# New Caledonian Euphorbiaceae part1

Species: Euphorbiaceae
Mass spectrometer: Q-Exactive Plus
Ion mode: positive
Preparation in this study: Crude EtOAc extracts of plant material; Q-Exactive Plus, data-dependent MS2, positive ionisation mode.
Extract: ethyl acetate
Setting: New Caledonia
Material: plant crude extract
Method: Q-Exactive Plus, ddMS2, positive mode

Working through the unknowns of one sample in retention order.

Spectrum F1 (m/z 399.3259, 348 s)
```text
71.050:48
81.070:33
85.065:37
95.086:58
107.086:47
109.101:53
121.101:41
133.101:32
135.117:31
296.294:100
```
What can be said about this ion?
Small ions: 133.101 C10H13+, 109.101 C8H13+, 107.086 C8H11+, 95.086 C7H11+, 85.065 C5H9O+, 81.070 C6H9+, 71.050 C4H7O+.

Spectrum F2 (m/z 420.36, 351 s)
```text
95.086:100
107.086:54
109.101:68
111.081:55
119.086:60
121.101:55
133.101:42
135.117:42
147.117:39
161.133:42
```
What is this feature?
Small ions: 161.133 C12H17+, 147.117 C11H15+, 133.101 C10H13+, 119.086 C9H11+, 111.081 C7H11O+, 109.101 C8H13+, 107.086 C8H11+, 95.086 C7H11+.

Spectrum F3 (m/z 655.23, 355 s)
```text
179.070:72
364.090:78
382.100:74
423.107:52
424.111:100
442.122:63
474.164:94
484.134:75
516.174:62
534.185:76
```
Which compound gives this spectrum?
Unassigned.

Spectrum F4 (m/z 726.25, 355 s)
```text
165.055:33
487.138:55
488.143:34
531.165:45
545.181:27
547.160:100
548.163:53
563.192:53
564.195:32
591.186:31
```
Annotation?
Best ion formula, uncertain: C37H41O15+. The selected precursor is its M+1 isotope peak. Estimated probability 0.70.

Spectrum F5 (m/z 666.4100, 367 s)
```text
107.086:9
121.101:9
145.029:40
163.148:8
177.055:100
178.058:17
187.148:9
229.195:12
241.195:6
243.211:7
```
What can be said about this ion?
Best ion formula, uncertain: C40H57O8+. The selected precursor is its M+1 isotope peak. Estimated probability 0.66.

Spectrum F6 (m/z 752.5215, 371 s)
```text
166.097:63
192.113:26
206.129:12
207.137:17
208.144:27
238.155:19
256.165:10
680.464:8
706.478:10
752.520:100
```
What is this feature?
Small ions: 166.097 C8H12N3O+.

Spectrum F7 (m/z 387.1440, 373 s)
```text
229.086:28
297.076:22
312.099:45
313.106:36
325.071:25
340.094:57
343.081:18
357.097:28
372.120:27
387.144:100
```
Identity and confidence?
Unassigned.

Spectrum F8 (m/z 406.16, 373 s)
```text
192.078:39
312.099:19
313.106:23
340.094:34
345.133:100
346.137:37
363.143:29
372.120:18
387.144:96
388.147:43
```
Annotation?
Not annotated.
